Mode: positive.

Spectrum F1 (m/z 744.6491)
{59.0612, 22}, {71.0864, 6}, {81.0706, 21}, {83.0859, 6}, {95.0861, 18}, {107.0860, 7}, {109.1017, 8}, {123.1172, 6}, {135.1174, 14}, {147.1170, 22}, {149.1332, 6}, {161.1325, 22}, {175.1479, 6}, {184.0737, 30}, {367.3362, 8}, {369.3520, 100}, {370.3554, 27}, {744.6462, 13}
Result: Fragments with one fitting formula: 161.1325 C12H17+, 149.1332 C11H17+, 147.1170 C11H15+, 135.1174 C10H15+, 123.1172 C9H15+, 109.1017 C8H13+, 107.0860 C8H11+, 95.0861 C7H11+, 83.0859 C6H11+, 81.0706 C6H9+, 71.0864 C5H11+, 59.0612 C2H7N2+. No formula scored well. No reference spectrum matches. RT 624 s.

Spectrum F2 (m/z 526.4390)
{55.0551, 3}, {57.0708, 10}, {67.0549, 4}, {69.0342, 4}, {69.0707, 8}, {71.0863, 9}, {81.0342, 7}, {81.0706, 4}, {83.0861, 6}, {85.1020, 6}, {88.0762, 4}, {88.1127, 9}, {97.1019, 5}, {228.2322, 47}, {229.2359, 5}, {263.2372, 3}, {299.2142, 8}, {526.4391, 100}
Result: Fragments with one fitting formula: 97.1019 C7H13+, 88.1127 C5H14N+, 88.0762 C4H10NO+, 85.1020 C6H13+, 83.0861 C6H11+, 81.0706 C6H9+, 71.0863 C5H11+, 69.0707 C5H9+, 69.0342 C4H5O+, 67.0549 C5H7+, 57.0708 C4H9+, 55.0551 C4H7+. No formula scored well. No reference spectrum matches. RT 642 s.

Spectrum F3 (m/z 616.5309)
{59.0612, 56}, {81.0705, 7} C6H9+, {83.0860, 11} C6H11+, {88.1127, 100} C5H14N+, {91.9355, 9}, {95.0863, 9} C7H11+, {97.1012, 7} C7H13+, {147.1178, 7} C11H15+, {151.9413, 7}, {161.1324, 8} C12H17+, {284.3112, 7}, {347.3615, 7}, {369.3518, 69} C27H45+, {393.1027, 7}, {413.2408, 7}, {428.5241, 8}, {552.4743, 8}, {616.5264, 47} C39H70NO4+ precursor
Result: Ion formula probably C39H70NO4+. This ion alone may not settle the call. Confidence 0.51. RT 648 s.

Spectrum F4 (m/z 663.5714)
{57.0707, 15} C4H9+, {67.0551, 15} C5H7+, {81.0706, 36} C6H9+, {83.0862, 15} C6H11+, {93.0705, 15} C7H9+, {95.0861, 35} C7H11+, {105.0702, 14} C8H9+, {109.1016, 26} C8H13+, {133.1013, 15} C10H13+, {135.1172, 21} C10H15+, {147.1170, 38} C11H15+, {149.1325, 14} C11H17+, {161.1326, 28} C12H17+, {277.2159, 13} C18H29O2+, {341.3051, 29} C21H41O3+, {369.3517, 100} C27H45+, {370.3548, 20}, {495.2647, 16}
Result: Tentatively CCCc1oc(CCCCCCCCC(=O)OC2CCC3(C)C(=CCC4C3CCC3(C)C(C(C)CCCC(C)C)CCC43)C2)c(C)c1C or a related isomer (C45H74O3, [M+H]+). Class: Steroids and steroid derivatives. Confidence 0.51. RT 657 s.

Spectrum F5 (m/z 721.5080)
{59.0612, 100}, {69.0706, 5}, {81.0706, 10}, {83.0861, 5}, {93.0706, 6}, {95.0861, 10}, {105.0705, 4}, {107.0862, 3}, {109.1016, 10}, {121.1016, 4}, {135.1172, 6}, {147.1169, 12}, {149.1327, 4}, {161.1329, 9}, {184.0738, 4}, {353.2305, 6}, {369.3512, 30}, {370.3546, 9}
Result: Fragments with one fitting formula: 161.1329 C12H17+, 147.1169 C11H15+, 135.1172 C10H15+, 109.1016 C8H13+, 95.0861 C7H11+, 93.0706 C7H9+, 83.0861 C6H11+, 81.0706 C6H9+, 59.0612 C2H7N2+. No formula scored well. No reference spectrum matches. RT 652 s.

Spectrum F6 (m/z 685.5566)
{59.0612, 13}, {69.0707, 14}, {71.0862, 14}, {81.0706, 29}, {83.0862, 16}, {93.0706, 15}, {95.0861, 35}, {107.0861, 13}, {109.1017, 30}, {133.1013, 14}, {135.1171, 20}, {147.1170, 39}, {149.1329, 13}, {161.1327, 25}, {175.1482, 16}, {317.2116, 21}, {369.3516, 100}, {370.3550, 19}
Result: Fragments with one fitting formula: 161.1327 C12H17+, 149.1329 C11H17+, 147.1170 C11H15+, 135.1171 C10H15+, 133.1013 C10H13+, 109.1017 C8H13+, 107.0861 C8H11+, 95.0861 C7H11+, 93.0706 C7H9+, 83.0862 C6H11+, 81.0706 C6H9+, 71.0862 C5H11+, 69.0707 C5H9+, 59.0612 C2H7N2+. Formula candidates: C47H73O3+, score 0.32. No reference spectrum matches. RT 638 s.

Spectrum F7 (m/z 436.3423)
{57.0708, 8} C4H9+, {71.0863, 15} C5H11+, {88.1128, 4}, {113.1332, 2}, {149.0235, 100} C8H5O3+, {150.0267, 4}, {167.0342, 16} C8H7O4+, {279.1585, 2}
Result: Ion C26H46NO4+, likely [M+NH4]+ of C26H42O4; structure open. Class: Benzene and substituted derivatives. Confidence 0.93. RT 652 s.
Ranked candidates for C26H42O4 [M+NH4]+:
Dinonyl phthalate, CCCCCCCCCOC(=O)c1ccccc1C(=O)OCCCCCCCCC (0.11)
Octyl decyl phthalate, CCCCCCCCCCOC(=O)c1ccccc1C(=O)OCCCCCCCC (0.05)
1-O-heptyl 2-O-undecyl benzene-1,2-dicarboxylate, CCCCCCCCCCCOC(=O)c1ccccc1C(=O)OCCCCCCC (0.04)
bis(2-ethylheptyl) benzene-1,2-dicarboxylate, CCCCCC(CC)COC(=O)c1ccccc1C(=O)OCC(CC)CCCCC (0.03)
something else (0.77)

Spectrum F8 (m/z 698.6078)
{67.0551, 10} C5H7+, {69.0707, 9} C5H9+, {81.0706, 23} C6H9+, {83.0862, 9} C6H11+, {95.0861, 23} C7H11+, {107.0861, 10} C8H11+, {109.1016, 23} C8H13+, {119.0860, 10} C9H11+, {121.1015, 9} C9H13+, {123.1171, 9} C9H15+, {133.1013, 8} C10H13+, {135.1171, 20} C10H15+, {147.1170, 30} C11H15+, {149.1326, 13} C11H17+, {161.1326, 23} C12H17+, {175.1480, 12} C13H19+, {369.3518, 100} C27H45+, {370.3553, 19}
Result: Ion C45H80NO4+, likely [M+NH4]+ of C45H76O4; structure open. Class: Steroids and steroid derivatives. Confidence 0.90. RT 669 s.

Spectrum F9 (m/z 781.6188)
{57.0707, 10} C4H9+, {59.0613, 27} C2H7N2+, {69.0706, 9} C5H9+, {71.0863, 12} C5H11+, {81.0707, 14} C6H9+, {85.1019, 9} C6H13+, {86.0971, 56} C5H12N+, {88.1128, 14} C5H14N+, {95.0861, 15} C7H11+, {146.9819, 37}, {184.0737, 54}, {369.3531, 19}, {598.5559, 64}, {599.5573, 10}, {639.5712, 17}, {640.5776, 16} C37H80NNaO3P+ (C6H7NO3 lost), {722.5444, 42} C40H78NNaO6P+ (C3H9N lost), {781.6216, 100} C43H87N2NaO6P+ precursor
Result: Ion C43H87N2NaO6P+, likely [M+Na]+ of C43H87N2O6P; structure open. Confidence 0.73. RT 621 s.

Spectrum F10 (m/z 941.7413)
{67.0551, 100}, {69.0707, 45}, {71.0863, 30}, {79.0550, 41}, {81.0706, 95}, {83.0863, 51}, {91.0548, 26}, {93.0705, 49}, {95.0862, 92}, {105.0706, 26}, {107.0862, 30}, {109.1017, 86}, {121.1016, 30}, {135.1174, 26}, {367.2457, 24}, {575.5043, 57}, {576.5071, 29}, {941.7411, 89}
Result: Fragments with one fitting formula: 135.1174 C10H15+, 121.1016 C9H13+, 109.1017 C8H13+, 107.0862 C8H11+, 105.0706 C8H9+, 95.0862 C7H11+, 93.0705 C7H9+, 91.0548 C7H7+, 83.0863 C6H11+, 81.0706 C6H9+, 79.0550 C6H7+, 71.0863 C5H11+, 69.0707 C5H9+, 67.0551 C5H7+. No formula scored well. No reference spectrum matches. RT 671 s.

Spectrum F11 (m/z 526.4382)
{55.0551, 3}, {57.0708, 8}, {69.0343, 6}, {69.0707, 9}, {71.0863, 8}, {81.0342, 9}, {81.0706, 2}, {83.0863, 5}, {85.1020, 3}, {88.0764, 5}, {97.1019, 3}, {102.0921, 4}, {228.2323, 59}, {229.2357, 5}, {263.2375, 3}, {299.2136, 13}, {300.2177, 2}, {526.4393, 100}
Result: Fragments with one fitting formula: 88.0764 C4H10NO+, 85.1020 C6H13+, 83.0863 C6H11+, 81.0342 C5H5O+, 71.0863 C5H11+, 69.0707 C5H9+, 69.0343 C4H5O+, 57.0708 C4H9+. Formula candidates: C31H61NO3P+, score 0.12. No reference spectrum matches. RT 660 s.

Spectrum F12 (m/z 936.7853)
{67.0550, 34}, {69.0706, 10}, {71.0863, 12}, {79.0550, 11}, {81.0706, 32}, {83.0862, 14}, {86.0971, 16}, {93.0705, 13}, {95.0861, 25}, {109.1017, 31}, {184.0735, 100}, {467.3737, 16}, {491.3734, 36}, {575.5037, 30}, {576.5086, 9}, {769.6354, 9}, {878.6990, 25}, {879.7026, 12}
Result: Fragments with one fitting formula: 109.1017 C8H13+, 95.0861 C7H11+, 93.0705 C7H9+, 86.0971 C5H12N+, 83.0862 C6H11+, 81.0706 C6H9+, 79.0550 C6H7+, 71.0863 C5H11+, 69.0706 C5H9+, 67.0550 C5H7+. No formula scored well. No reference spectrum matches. RT 670 s.

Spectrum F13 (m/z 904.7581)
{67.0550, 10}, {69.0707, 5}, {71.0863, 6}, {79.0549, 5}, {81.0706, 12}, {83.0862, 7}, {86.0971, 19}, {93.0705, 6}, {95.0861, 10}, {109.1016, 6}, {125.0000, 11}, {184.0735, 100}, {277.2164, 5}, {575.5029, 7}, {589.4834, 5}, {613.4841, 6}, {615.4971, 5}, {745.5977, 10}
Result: Fragments with one fitting formula: 109.1016 C8H13+, 95.0861 C7H11+, 93.0705 C7H9+, 86.0971 C5H12N+, 83.0862 C6H11+, 81.0706 C6H9+, 79.0549 C6H7+, 71.0863 C5H11+, 67.0550 C5H7+. No formula scored well. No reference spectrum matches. RT 666 s.

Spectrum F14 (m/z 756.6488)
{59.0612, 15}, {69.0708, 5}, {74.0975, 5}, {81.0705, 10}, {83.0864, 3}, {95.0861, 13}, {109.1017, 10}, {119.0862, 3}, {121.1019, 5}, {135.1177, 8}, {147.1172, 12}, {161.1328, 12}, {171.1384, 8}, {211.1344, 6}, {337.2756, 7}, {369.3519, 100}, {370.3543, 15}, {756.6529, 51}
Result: Fragments with one fitting formula: 161.1328 C12H17+, 147.1172 C11H15+, 135.1177 C10H15+, 121.1019 C9H13+, 109.1017 C8H13+, 95.0861 C7H11+, 81.0705 C6H9+, 74.0975 C4H12N+, 59.0612 C2H7N2+. No formula scored well. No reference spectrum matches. RT 655 s.

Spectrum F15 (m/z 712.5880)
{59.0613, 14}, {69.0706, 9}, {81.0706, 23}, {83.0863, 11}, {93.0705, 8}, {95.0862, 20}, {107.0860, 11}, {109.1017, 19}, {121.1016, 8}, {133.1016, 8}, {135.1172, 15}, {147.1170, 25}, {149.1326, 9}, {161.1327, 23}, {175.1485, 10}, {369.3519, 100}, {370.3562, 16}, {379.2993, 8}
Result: Fragments with one fitting formula: 161.1327 C12H17+, 149.1326 C11H17+, 147.1170 C11H15+, 135.1172 C10H15+, 133.1016 C10H13+, 121.1016 C9H13+, 109.1017 C8H13+, 107.0860 C8H11+, 95.0862 C7H11+, 93.0705 C7H9+, 83.0863 C6H11+, 81.0706 C6H9+, 69.0706 C5H9+, 59.0613 C2H7N2+. No formula scored well. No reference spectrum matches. RT 650 s.

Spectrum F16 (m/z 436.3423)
{57.0708, 9} C4H9+, {71.0863, 18} C5H11+, {74.0971, 3}, {88.1128, 2}, {113.1329, 3}, {149.0236, 100} C8H5O3+, {150.0266, 5}, {167.0342, 17} C8H7O4+, {279.1594, 5} C16H23O4+ (C10H23N lost)
Result: Ion C26H46NO4+, likely [M+NH4]+ of C26H42O4; structure open. Class: Benzene and substituted derivatives. Confidence 0.93. RT 672 s.
Ranked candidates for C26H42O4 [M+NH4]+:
Dinonyl phthalate, CCCCCCCCCOC(=O)c1ccccc1C(=O)OCCCCCCCCC (0.11)
Octyl decyl phthalate, CCCCCCCCCCOC(=O)c1ccccc1C(=O)OCCCCCCCC (0.05)
1-O-heptyl 2-O-undecyl benzene-1,2-dicarboxylate, CCCCCCCCCCCOC(=O)c1ccccc1C(=O)OCCCCCCC (0.04)
bis(2-ethylheptyl) benzene-1,2-dicarboxylate, CCCCCC(CC)COC(=O)c1ccccc1C(=O)OCC(CC)CCCCC (0.03)
something else (0.77)

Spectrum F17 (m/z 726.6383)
{59.0614, 5}, {67.0553, 5} C5H7+, {69.0708, 5} C5H9+, {81.0708, 18} C6H9+, {88.1130, 5}, {89.0104, 5}, {95.0866, 22} C7H11+, {135.1172, 9} C10H15+, {147.1172, 19} C11H15+, {149.1335, 6} C11H17+, {161.1332, 20} C12H17+, {175.1480, 6} C13H19+, {273.0645, 5}, {295.2288, 9} C18H31O3+, {369.3519, 100} C27H45+, {370.3562, 23}, {496.8002, 5}, {726.6400, 97} C47H84NO4+ precursor
Result: Tentatively the lipid CE 20:2;O2 (C47H80O4, [M+NH4]+). Confidence 0.80. RT 658 s.

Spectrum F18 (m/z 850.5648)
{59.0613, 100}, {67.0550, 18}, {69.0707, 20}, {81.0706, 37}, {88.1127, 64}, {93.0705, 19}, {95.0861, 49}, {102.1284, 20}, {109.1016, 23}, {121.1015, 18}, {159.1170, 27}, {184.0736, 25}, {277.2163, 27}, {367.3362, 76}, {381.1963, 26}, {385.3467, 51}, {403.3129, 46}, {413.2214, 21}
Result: Fragments with one fitting formula: 159.1170 C12H15+, 121.1015 C9H13+, 109.1016 C8H13+, 102.1284 C6H16N+, 95.0861 C7H11+, 93.0705 C7H9+, 88.1127 C5H14N+, 81.0706 C6H9+, 69.0707 C5H9+, 67.0550 C5H7+, 59.0613 C2H7N2+. No formula scored well. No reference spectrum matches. RT 670 s.

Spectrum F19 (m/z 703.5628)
{59.0613, 3}, {71.0864, 2}, {81.0705, 5} C6H9+, {83.0864, 3}, {95.0862, 5} C7H11+, {97.1016, 2}, {109.1021, 4} C8H13+, {135.1171, 4} C10H15+, {147.1171, 5} C11H15+, {149.1334, 2}, {161.1328, 4} C12H17+, {184.0737, 8}, {335.2192, 73} C18H32NaO4+, {336.2224, 7}, {369.3508, 8}, {370.3559, 3}, {703.5637, 100} C45H76NaO4+ precursor
Result: Ion C45H76NaO4+, likely [M+Na]+ of C45H76O4; structure open. Class: Steroids and steroid derivatives. Confidence 0.79. RT 658 s.

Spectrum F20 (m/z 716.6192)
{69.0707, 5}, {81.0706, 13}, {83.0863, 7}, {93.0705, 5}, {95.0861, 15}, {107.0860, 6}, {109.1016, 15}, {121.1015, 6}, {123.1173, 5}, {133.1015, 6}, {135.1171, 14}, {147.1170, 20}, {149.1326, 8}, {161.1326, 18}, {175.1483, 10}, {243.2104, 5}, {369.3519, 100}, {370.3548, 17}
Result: Formula candidates: C45H82NO5+, score 0.79. If right, neutral C45H78O5, [M+NH4]+. If C45H82NO5+: main product ions: 369.3519 C27H45+, 243.2104 C18H27+, 175.1483 C13H19+, 161.1326 C12H17+, 149.1326 C11H17+, 147.1170 C11H15+, 135.1171 C10H15+, 133.1015 C10H13+, 123.1173 C9H15+, 121.1015 C9H13+, 109.1016 C8H13+, 107.0860 C8H11+, 95.0861 C7H11+, 93.0705 C7H9+, 83.0863 C6H11+, 81.0706 C6H9+, 69.0707 C5H9+. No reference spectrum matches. RT 621 s.

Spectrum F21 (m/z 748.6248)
{67.0550, 12} C5H7+, {69.0706, 14} C5H9+, {71.0863, 14} C5H11+, {81.0706, 30} C6H9+, {83.0863, 16} C6H11+, {95.0861, 31} C7H11+, {107.0861, 11} C8H11+, {109.1017, 24} C8H13+, {121.1014, 12} C9H13+, {135.1170, 23} C10H15+, {147.1169, 30} C11H15+, {161.1328, 23} C12H17+, {175.1480, 12} C13H19+, {317.2113, 27} C20H29O3+, {369.3519, 100} C27H45+, {370.3553, 21}, {606.5544, 24}, {607.5575, 14}
Result: Ion formula probably C49H82NO4+. Confidence 0.52. RT 636 s.

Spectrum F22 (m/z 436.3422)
{57.0707, 9} C4H9+, {71.0864, 17} C5H11+, {113.1329, 3}, {149.0236, 100} C8H5O3+, {150.0270, 4}, {167.0342, 14} C8H7O4+, {279.1595, 4}
Result: Ion C26H46NO4+, likely [M+NH4]+ of C26H42O4; structure open. Class: Benzene and substituted derivatives. Confidence 0.93. RT 622 s.
Ranked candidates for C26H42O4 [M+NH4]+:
Dinonyl phthalate, CCCCCCCCCOC(=O)c1ccccc1C(=O)OCCCCCCCCC (0.11)
Octyl decyl phthalate, CCCCCCCCCCOC(=O)c1ccccc1C(=O)OCCCCCCCC (0.05)
1-O-heptyl 2-O-undecyl benzene-1,2-dicarboxylate, CCCCCCCCCCCOC(=O)c1ccccc1C(=O)OCCCCCCC (0.04)
bis(2-ethylheptyl) benzene-1,2-dicarboxylate, CCCCCC(CC)COC(=O)c1ccccc1C(=O)OCC(CC)CCCCC (0.03)
something else (0.77)

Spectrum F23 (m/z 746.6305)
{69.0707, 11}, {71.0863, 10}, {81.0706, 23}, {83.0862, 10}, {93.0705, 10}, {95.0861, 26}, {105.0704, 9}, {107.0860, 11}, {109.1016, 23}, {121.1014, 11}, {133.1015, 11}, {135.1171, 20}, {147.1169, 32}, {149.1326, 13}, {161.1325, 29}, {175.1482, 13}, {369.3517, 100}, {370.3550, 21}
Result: Formula candidates: C46H84NO6+, score 0.62. If right, neutral C46H80O6, [M+NH4]+. If C46H84NO6+: assigned ions: 369.3517 C27H45+, 175.1482 C13H19+, 161.1325 C12H17+, 149.1326 C11H17+, 147.1169 C11H15+, 135.1171 C10H15+, 133.1015 C10H13+, 121.1014 C9H13+, 109.1016 C8H13+, 107.0860 C8H11+, 105.0704 C8H9+, 95.0861 C7H11+, 93.0705 C7H9+, 83.0862 C6H11+, 81.0706 C6H9+, 71.0863 C5H11+, 69.0707 C5H9+. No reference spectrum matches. RT 649 s.

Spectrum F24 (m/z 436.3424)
{57.0708, 9} C4H9+, {71.0863, 20} C5H11+, {113.1331, 3}, {149.0235, 100} C8H5O3+, {150.0270, 5}, {167.0341, 19} C8H7O4+, {279.1582, 4}, {391.2848, 2}
Result: Ion C26H46NO4+, likely [M+NH4]+ of C26H42O4; structure open. Class: Benzene and substituted derivatives. Confidence 0.93. RT 642 s.
Ranked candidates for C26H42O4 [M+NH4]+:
Dinonyl phthalate, CCCCCCCCCOC(=O)c1ccccc1C(=O)OCCCCCCCCC (0.11)
Octyl decyl phthalate, CCCCCCCCCCOC(=O)c1ccccc1C(=O)OCCCCCCCC (0.05)
1-O-heptyl 2-O-undecyl benzene-1,2-dicarboxylate, CCCCCCCCCCCOC(=O)c1ccccc1C(=O)OCCCCCCC (0.04)
bis(2-ethylheptyl) benzene-1,2-dicarboxylate, CCCCCC(CC)COC(=O)c1ccccc1C(=O)OCC(CC)CCCCC (0.03)
something else (0.77)

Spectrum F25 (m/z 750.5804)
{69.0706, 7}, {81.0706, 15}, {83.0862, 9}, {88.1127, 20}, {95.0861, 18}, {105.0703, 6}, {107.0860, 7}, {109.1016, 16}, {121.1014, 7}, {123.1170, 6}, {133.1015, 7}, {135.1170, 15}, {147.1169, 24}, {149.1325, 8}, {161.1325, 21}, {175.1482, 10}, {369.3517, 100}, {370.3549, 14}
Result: Fragments with one fitting formula: 161.1325 C12H17+, 149.1325 C11H17+, 147.1169 C11H15+, 135.1170 C10H15+, 133.1015 C10H13+, 123.1170 C9H15+, 121.1014 C9H13+, 109.1016 C8H13+, 107.0860 C8H11+, 105.0703 C8H9+, 95.0861 C7H11+, 88.1127 C5H14N+, 83.0862 C6H11+, 81.0706 C6H9+, 69.0706 C5H9+. No formula scored well. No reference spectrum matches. RT 665 s.

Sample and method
Species: Homo sapiens
Preparation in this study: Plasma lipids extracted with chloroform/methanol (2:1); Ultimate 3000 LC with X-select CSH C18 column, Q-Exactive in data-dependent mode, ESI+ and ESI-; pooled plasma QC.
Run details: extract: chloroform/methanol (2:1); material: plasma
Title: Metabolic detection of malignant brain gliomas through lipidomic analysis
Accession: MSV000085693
